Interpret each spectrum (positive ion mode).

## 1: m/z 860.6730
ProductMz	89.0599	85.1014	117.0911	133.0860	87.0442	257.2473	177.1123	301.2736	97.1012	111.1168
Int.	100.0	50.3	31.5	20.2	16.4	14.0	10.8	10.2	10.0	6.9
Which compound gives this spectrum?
[M+NH4]+ of C44H90O14; a weak lead is CCCCCCCCCCCCCCCCCCOCCOCCOCCOCCOCCOCCOCCOCCOCCOCCOCCOCCOCCO or something close to it. Likely class: Organooxygen compounds. Estimated probability 0.52. tR 7.8 min.
Peaks:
301.2736: C18H37O3+
257.2473: C16H33O2+
177.1123: C8H17O4+
117.0911: C6H13O2+
111.1168: C8H15+
97.1012: C7H13+
89.0599: C4H9O2+
87.0442: C4H7O2+
85.1014: C6H13+

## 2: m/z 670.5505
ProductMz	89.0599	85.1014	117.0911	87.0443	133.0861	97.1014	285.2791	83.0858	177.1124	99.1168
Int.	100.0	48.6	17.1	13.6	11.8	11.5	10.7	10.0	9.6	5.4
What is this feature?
Ion C35H76NO10+, likely [M+NH4]+ of C35H72O10; structure open. Likely class: Organooxygen compounds. A better scan would help confirm this. Estimated probability 0.80. tR 7.8 min.
Peaks:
285.2791: C18H37O2+
117.0911: C6H13O2+
99.1168: C7H15+
97.1014: C7H13+
87.0443: C4H7O2+
85.1014: C6H13+
83.0858: C6H11+

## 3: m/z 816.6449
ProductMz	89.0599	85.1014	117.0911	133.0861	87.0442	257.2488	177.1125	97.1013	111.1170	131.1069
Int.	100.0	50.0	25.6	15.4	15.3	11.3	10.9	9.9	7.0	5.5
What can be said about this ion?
[M+NH4]+ of C42H86O13; a weak lead is CCCCCCCCCCCCCOCCOCCOCCOCCOCCOCCOCCOCCOCCOCCOCCOCCOCCCCC or something close to it. Likely class: Organooxygen compounds. Estimated probability 0.52. tR 7.9 min.
Peaks:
257.2488: C16H33O2+
177.1125: C8H17O4+
131.1069: C7H15O2+
117.0911: C6H13O2+
111.1170: C8H15+
97.1013: C7H13+
89.0599: C4H9O2+
87.0442: C4H7O2+
85.1014: C6H13+

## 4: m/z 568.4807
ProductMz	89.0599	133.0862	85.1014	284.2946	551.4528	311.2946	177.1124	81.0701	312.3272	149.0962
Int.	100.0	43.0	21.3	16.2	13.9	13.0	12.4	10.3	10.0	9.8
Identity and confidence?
Ion C30H66NO8+, likely [M+NH4]+ of C30H62O8; structure open. Likely class: Organooxygen compounds. A better scan would help confirm this. Estimated probability 0.88. tR 7.9 min.
Peaks:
551.4528: C30H63O8+ loss of NH3
312.3272: C20H42NO+
311.2946: C20H39O2+
284.2946: C18H38NO+
149.0962: C10H13O+
85.1014: C6H13+
81.0701: C6H9+

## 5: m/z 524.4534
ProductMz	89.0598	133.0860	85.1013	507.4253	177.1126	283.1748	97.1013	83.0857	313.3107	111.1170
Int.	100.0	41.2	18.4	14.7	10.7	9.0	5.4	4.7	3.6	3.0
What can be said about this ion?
[M+NH4]+ of C28H58O7; a weak lead is CCCCCCCCCCCCCCCCOCCOCCOCCOCCOCCOCCO or something close to it. Likely class: Organooxygen compounds. Estimated probability 0.57. tR 7.9 min.
Chance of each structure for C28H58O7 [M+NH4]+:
CCCCCCCCCCCCCCCCOCCOCCOCCOCCOCCOCCO, p=0.57
something else, p=0.43
Peaks:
507.4253: C28H59O7+ loss of NH3
283.1748: C12H27O7+
97.1013: C7H13+
85.1013: C6H13+
83.0857: C6H11+

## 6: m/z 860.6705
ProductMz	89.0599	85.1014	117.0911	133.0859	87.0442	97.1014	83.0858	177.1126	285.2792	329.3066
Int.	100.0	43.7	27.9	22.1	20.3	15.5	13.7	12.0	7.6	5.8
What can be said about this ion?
[M+NH4]+ of C44H90O14; a weak lead is CCCCCCCCCCCCCCCCCCOCCOCCOCCOCCOCCOCCOCCOCCOCCOCCOCCOCCOCCO or something close to it. Likely class: Organooxygen compounds. Estimated probability 0.52. tR 7.9 min.
Peaks:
329.3066: C20H41O3+
285.2792: C18H37O2+
177.1126: C8H17O4+
117.0911: C6H13O2+
97.1014: C7H13+
89.0599: C4H9O2+
87.0442: C4H7O2+
85.1014: C6H13+
83.0858: C6H11+

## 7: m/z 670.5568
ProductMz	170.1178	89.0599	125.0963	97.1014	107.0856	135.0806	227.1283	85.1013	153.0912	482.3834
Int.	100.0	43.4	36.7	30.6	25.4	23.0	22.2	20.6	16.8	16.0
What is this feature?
By mass alone: 170.1178 C9H16NO2+, 107.0856 C8H11+, 97.1014 C7H13+, 89.0599 C4H9O2+, 85.1013 C6H13+. Often a marker: 89.0599 (polyethylene glycol unit); isomers are possible. tR 7.9 min.

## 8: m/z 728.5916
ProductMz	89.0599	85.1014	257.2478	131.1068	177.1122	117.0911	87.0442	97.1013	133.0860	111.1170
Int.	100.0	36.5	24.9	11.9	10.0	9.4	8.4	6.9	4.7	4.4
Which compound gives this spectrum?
[M+NH4]+ of C38H78O11; a weak lead is CCCCCCCCCCCCOCC(C)OCC(C)OCC(C)OCC(C)OCC(C)OCC(C)OCCOCCOCCOCCO or something close to it. Estimated probability 0.52. tR 8.0 min.
Peaks:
257.2478: C16H33O2+
131.1068: C7H15O2+
117.0911: C6H13O2+
111.1170: C8H15+
97.1013: C7H13+
87.0442: C4H7O2+
85.1014: C6H13+

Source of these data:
Study organism: Homo sapiens
Acquired on: Q Exactive
Extract: ethanol
Material: surface swab
Setting: house
Project: Homechem LCMS data
Repository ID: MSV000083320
